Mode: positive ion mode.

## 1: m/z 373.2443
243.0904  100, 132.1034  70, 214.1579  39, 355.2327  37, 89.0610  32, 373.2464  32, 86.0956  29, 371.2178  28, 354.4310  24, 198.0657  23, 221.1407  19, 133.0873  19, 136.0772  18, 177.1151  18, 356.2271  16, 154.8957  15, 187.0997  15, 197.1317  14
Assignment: Fragments with one fitting formula: 133.0873 C6H13O3+, 89.0610 C4H9O2+. No confident formula. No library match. Eluted at 3.6 min.

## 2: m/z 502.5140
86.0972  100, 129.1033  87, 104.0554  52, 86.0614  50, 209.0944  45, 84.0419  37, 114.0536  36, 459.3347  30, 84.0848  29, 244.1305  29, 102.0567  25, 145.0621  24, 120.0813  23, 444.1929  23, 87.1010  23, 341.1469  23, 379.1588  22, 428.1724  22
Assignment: Fragments with one fitting formula: 129.1033 C6H13N2O+, 120.0813 C8H10N+, 86.0972 C5H12N+. No confident formula. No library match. Eluted at 4.2 min.

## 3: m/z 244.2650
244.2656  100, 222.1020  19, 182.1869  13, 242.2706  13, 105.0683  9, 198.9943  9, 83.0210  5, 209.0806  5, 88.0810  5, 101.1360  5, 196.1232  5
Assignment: Tentative composition C15H34NO+. A better scan would help confirm this. Eluted at 6.6 min.

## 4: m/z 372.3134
372.3103  100 (C21H42NO4+ (precursor)), 85.0286  29 (C4H5O2+), 313.2379  12 (C18H33O4+), 144.1005  5, 210.9689  4, 236.1101  4, 211.2088  3, 342.8787  3, 330.8567  3, 133.0885  3, 361.7043  3, 146.0488  2, 161.1302  2, 331.0580  2, 192.8907  2, 237.9732  2, 365.6947  2, 162.1107  2
Assignment: Tentative composition C21H42NO4+. Class: Fatty Acyls. Eluted at 7.8 min.

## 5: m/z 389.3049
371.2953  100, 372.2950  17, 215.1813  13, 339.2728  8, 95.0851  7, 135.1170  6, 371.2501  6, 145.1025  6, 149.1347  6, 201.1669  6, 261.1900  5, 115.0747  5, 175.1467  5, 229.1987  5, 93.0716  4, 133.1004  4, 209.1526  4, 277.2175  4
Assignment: Losses from the precursor: H2O to 371.2953. Formula candidates: C25H41O3+ 0.90. If C25H41O3+: assigned ions: 371.2953 C25H39O2+, 215.1813 C16H23+, 145.1025 C11H13+, 135.1170 C10H15+, 95.0851 C7H11+. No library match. Eluted at 8.7 min.

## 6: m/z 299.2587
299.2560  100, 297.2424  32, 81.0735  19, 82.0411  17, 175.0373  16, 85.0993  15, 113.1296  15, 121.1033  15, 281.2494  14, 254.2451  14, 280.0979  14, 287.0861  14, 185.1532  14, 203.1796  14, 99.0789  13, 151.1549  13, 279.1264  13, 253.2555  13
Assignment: Losses from the precursor: H2O to 281.2494. No confident formula. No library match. Eluted at 9.3 min.

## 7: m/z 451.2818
339.2899  100 (C21H39O3+), 169.0273  77 (C4H10O5P+), 433.2740  52 (C22H42O6P+), 113.0013  16 (CH6O4P+), 434.2843  12, 187.0411  10, 340.2855  8, 95.0862  4, 121.1023  4, 449.2568  4, 265.2588  4, 135.1198  3, 378.1980  3, 348.7261  3, 356.1886  3, 266.2627  3, 409.2286  3, 448.2527  3
Assignment: Tentatively CCCCCCCCC=CCCCCCCCC(=O)OC(CO)COP(=O)(O)OC or a related isomer (C22H43O7P, [M+H]+). Class: Glycerophospholipids. Eluted at 9.5 min.
Possible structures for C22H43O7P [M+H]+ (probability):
- CCCCCCCCC=CCCCCCCCC(=O)OCC(O)COP(=O)(O)OC: 0.30
- CCCCCCCCC=CCCCCCCCC(=O)OC(CO)COP(=O)(O)OC: 0.07
- none of these: 0.63

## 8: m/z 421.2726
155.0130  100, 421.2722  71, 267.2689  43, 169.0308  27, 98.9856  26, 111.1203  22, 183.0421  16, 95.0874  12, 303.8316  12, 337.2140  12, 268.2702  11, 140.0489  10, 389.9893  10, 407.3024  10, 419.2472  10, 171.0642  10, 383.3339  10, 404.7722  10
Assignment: Tentative composition C21H42O6P+. Eluted at 9.9 min.

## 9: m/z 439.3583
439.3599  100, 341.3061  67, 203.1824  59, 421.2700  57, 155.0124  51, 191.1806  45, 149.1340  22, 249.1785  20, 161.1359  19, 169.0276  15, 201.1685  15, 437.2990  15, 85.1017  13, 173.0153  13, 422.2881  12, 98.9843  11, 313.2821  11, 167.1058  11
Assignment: Tentative composition C30H47O2+. Some main peaks are unassigned, so the spectrum may be mixed. Eluted at 9.9 min.

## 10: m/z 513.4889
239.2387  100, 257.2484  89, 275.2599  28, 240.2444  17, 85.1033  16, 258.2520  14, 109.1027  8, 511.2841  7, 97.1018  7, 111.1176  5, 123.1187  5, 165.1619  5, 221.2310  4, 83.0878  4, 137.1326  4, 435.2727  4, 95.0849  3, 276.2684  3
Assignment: The ion at 257.2484 would be the monomer if this is a proton-bound dimer. Formula candidates: C32H65O4+ 0.73. Top candidate: [M+H]+ of C32H64O4. If C32H65O4+: main product ions: 275.2599 C16H35O3+, 257.2484 C16H33O2+, 239.2387 C16H31O+, 137.1326 C10H17+, 111.1176 C8H15+, 97.1018 C7H13+. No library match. Eluted at 10.7 min.

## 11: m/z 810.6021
184.0743  100 (C5H15NO4P+), 810.6048  22 (C46H85NO8P+ (precursor)), 807.5699  17, 808.5941  11, 185.0769  8, 806.5765  6, 808.5240  3, 146.9816  3, 186.0777  2, 125.0012  2
Assignment: C46H85NO8P+; most likely C46H84NO8P as [M+H]+. No structure assigned. Class: Glycerophospholipids. A better scan would help confirm this. Eluted at 10.7 min.

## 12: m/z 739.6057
381.2988  100 (C21H42NaO4+), 382.3051  18, 184.0725  11, 599.5022  6, 383.3097  3, 341.3069  3, 186.0802  2
Assignment: Tentative composition C42H84NaO8+. Another ion of the same compound would help confirm this. Eluted at 10.9 min.

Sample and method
Instrument: maXis
Study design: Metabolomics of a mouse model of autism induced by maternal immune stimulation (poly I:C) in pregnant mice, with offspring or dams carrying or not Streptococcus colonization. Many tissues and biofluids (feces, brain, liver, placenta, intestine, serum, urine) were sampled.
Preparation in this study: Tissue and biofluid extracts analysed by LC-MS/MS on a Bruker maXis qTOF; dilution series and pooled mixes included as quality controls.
This injection: run type: pooled QC
Title: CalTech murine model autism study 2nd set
